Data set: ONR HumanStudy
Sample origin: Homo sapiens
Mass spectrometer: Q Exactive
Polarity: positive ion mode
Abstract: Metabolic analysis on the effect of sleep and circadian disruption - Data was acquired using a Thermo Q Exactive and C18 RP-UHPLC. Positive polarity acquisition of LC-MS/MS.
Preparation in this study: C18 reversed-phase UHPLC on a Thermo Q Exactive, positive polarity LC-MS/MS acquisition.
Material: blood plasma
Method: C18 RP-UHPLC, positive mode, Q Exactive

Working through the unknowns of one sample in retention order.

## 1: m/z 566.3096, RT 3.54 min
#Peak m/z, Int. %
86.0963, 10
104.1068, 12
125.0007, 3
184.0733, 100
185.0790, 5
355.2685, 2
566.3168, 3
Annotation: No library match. No confident formula. Small ions: 104.1068 C5H14NO+, 86.0963 C5H12N+.

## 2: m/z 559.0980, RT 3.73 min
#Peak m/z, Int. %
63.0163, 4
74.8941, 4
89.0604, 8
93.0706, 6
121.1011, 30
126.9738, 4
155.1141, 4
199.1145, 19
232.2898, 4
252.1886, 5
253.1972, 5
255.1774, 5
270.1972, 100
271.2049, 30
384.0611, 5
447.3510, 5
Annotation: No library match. No confident formula. Small ions: 121.1011 C9H13+, 93.0706 C7H9+, 89.0604 C4H9O2+.

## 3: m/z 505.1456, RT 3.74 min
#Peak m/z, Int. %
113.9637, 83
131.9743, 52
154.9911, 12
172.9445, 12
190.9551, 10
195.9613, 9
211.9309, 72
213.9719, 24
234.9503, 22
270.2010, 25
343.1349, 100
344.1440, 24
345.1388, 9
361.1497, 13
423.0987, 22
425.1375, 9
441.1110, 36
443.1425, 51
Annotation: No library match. Tentative formulas, best first: C24H29N2O6S2+ (92% of fragment height).
